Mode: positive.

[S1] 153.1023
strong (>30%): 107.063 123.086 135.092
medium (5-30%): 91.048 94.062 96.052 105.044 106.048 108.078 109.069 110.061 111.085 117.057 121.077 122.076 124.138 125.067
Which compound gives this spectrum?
Ion C8H13N2O+, likely [M+H]+ of C8H12N2O; structure open. Some main peaks are unassigned, so the spectrum may be mixed. It comes off at 317 s.

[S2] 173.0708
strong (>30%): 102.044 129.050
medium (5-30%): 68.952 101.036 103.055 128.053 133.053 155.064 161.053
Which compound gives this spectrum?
Ion formula probably C10H9N2O+. The call may need more than this one scan. It comes off at 320 s.
Assigned peaks: 103.055 = C8H7+ (C2H2N2O lost)

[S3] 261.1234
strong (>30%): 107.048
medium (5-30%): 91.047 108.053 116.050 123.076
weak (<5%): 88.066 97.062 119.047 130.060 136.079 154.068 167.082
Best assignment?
Tentatively cyclo(tyrosyl-prolyl), O=C1NC(Cc2ccc(O)cc2)C(=O)N2CCCC12 or a related isomer (C14H16N2O3, [M+H]+). It comes off at 327 s.
Possible structures for C14H16N2O3 [M+H]+ (probability): cyclo(tyrosyl-prolyl), O=C1NC(Cc2ccc(O)cc2)C(=O)N2CCCC12 (0.70) | O=C1NC2CCCN(C2=O)C1Cc1ccc(O)cc1 (0.04) | other (0.26)
Assigned peaks: 107.048 = C7H7O+ | 116.050 = C8H6N+ | 119.047 = C8H7O+ | 123.076 = C3H11N2O3+ | 167.082 = C8H11N2O2+ (C6H6O lost)

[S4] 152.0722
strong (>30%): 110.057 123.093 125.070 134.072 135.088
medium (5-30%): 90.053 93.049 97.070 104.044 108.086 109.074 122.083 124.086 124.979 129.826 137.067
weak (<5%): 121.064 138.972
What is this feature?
Ion formula probably C8H10NO2+. This scan alone may not settle the call. Some main peaks are unassigned, so the spectrum may be mixed. It comes off at 328 s.

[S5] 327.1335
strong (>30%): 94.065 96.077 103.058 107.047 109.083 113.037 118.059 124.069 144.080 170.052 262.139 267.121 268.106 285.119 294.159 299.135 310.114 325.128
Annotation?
Neutral losses: CO to 299.135, C2H2O to 285.119. It comes off at 352 s.

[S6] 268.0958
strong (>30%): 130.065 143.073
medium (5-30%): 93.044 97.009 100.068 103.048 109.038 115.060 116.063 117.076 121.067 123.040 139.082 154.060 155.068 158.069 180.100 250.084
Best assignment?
Neutral losses: H2O to 250.084. Small ions: 103.048 C3H7N2O2+. It comes off at 368 s.

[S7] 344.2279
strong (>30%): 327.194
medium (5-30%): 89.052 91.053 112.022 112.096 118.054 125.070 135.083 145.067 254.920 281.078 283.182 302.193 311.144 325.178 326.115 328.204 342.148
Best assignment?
Ion formula probably C14H34NO8+. This scan alone may not settle the call. It comes off at 374 s.

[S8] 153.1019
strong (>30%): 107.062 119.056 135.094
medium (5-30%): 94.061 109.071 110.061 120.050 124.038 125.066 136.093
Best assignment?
Ion C8H13N2O+, likely [M+H]+ of C8H12N2O; structure open. It comes off at 380 s.

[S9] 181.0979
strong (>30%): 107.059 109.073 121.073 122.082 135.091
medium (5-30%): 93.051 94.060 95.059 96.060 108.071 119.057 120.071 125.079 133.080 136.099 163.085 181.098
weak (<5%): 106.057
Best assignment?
Ion formula probably C9H13N2O2+. Another ion of the same compound would help confirm this. It comes off at 395 s.
Assigned peaks: 95.059 = C5H7N2+ (C4H6O2 lost) | 107.059 = C6H7N2+ (C3H6O2 lost) | 135.091 = C8H11N2+ (CH2O2 lost) | 163.085 = C9H11N2O+ (H2O lost) | 181.098 = precursor

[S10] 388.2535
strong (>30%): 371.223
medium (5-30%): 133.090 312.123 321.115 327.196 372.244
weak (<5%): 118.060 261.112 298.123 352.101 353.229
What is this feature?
Likely Octaethylene glycol, OCCOCCOCCOCCOCCOCCOCCOCCO (C16H34O9, [M+NH4]+). This scan alone may not settle the call. It comes off at 403 s.
Possible structures for C16H34O9 [M+NH4]+ (probability): Octaethylene glycol, OCCOCCOCCOCCOCCOCCOCCOCCO (0.80) | other (0.20)
Assigned peaks: 327.196 = C14H31O8+ (*OCCOCCOCCOCCOCCOCCOCCO) | 371.223 = C16H35O9+ (NH3 lost)

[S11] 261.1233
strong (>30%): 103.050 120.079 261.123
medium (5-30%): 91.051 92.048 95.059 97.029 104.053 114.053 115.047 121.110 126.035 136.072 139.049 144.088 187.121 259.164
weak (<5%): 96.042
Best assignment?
Ion C14H17N2O3+, likely [M+H]+ of C14H16N2O3; structure open. Class: Carboxylic acids and derivatives. It comes off at 408 s.
Assigned peaks: 91.051 = C2H7N2O2+ | 92.048 = C6H6N+ | 95.059 = C5H7N2+ | 97.029 = C5H5O2+ | 103.050 = C3H7N2O2+ | 114.053 = C5H8NO2+ | 120.079 = C8H10N+ | 139.049 = C6H7N2O2+ | 187.121 = C12H15N2+ (C2H2O3 lost) | 261.123 = precursor

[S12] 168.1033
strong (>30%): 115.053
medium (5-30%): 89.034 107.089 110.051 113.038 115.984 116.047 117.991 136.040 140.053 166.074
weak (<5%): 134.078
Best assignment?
Ion C9H14NO2+, likely [M+H]+ of C9H13NO2; structure open. This scan alone may not settle the call. It comes off at 418 s.
Assigned peaks: 115.053 = C9H7+ (2 H2O + NH3 lost) | 116.047 = C8H6N+ (CH8O2 lost)

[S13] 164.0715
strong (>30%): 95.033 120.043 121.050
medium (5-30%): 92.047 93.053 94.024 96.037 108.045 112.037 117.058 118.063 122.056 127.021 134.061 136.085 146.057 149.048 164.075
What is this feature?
Ion C9H10NO2+, likely [M+H]+ of C9H9NO2; structure open. It comes off at 426 s.
Assigned peaks: 92.047 = C6H6N+ (C3H4O2 lost) | 108.045 = C6H6NO+ (C3H4O lost) | 112.037 = C5H6NO2+ (C4H4 lost) | 120.043 = C7H6NO+ (C2H4O lost)

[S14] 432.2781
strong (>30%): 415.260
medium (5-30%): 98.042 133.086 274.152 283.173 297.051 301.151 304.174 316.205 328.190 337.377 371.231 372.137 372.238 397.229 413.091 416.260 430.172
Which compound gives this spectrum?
Ion formula probably C18H42NO10+. This scan alone may not settle the call. Some main peaks are unassigned, so the spectrum may be mixed. It comes off at 432 s.

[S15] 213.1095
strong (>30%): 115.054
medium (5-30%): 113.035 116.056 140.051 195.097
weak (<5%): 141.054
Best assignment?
Ranked ion formulas (unconfirmed): C9H18NaO4+ (score 0.16, explains 56%). It comes off at 433 s.

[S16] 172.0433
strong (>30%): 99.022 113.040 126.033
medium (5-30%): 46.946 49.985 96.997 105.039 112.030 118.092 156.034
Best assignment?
Ion formula probably C7H10NO2S+. Some main peaks are unassigned, so the spectrum may be mixed. It comes off at 435 s.

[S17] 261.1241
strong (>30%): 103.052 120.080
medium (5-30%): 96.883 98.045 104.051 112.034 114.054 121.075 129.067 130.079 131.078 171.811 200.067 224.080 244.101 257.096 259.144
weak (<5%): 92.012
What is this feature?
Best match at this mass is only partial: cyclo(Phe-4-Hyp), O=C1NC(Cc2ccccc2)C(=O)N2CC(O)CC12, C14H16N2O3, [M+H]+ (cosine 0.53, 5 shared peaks). Ranked ion formulas (unconfirmed): C11H21N2O3S+ (score 0.16, explains 58%). It comes off at 438 s.

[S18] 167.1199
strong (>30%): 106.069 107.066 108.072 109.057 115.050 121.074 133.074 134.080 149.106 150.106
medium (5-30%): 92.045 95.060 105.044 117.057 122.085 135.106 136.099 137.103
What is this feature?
The ion is C9H15N2O+. This scan alone may not settle the call. Some main peaks are unassigned, so the spectrum may be mixed. It comes off at 444 s.

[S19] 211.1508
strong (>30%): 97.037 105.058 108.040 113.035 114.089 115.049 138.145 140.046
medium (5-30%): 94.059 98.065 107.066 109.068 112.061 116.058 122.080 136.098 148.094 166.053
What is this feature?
Unknown. It comes off at 453 s.

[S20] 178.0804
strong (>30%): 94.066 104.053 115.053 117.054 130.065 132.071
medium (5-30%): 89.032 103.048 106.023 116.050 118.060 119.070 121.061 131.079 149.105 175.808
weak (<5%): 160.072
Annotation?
Neutral losses: C2H5NO2 to 103.048. Small ions: 103.048 C3H7N2O2+. It comes off at 462 s.

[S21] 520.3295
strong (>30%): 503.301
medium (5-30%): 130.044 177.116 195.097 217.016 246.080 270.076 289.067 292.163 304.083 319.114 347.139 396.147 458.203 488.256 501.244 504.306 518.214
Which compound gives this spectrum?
Neutral losses: NH3 to 503.301. It comes off at 479 s.

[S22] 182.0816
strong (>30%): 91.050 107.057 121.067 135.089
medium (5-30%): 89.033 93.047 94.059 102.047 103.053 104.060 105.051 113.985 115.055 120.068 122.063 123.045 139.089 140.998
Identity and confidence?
Ion C9H12NO3+, likely [M+H]+ of C9H11NO3; structure open. Some main peaks are unassigned, so the spectrum may be mixed. It comes off at 481 s.

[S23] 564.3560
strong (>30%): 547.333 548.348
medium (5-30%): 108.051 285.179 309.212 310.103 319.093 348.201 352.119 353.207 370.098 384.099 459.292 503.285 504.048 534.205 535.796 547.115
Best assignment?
Ion formula probably C24H54NO13+. This scan alone may not settle the call. Some main peaks are unassigned, so the spectrum may be mixed. It comes off at 498 s.

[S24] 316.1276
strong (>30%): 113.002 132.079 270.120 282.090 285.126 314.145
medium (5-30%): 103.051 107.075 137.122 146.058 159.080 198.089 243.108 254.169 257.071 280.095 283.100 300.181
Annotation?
Neutral losses: CH2O2 to 270.120. It comes off at 500 s.

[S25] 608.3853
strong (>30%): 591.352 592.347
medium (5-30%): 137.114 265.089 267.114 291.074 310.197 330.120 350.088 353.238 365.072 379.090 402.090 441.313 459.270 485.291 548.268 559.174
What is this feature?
Ion formula probably C26H58NO14+. This scan alone may not settle the call. It comes off at 516 s.
Assigned peaks: 265.089 = C10H17O8+ | 267.114 = C21H15+ | 330.120 = C14H20NO8+ | 591.352 = C26H55O14+ (NH3 lost) | 592.347 = C25H54NO14+ (CH4 lost)

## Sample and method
Species: Bacteria (unidentified marine isolate)
Mass spectrometer: micrOTOF-Q II
Medium: A1 liquid medium
Extract: ethyl acetate
Material: bacterial culture extract
Method: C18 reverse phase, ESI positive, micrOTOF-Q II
Insecticidal activity class: C
Data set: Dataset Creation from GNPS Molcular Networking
Tags: Marine, Bacteria
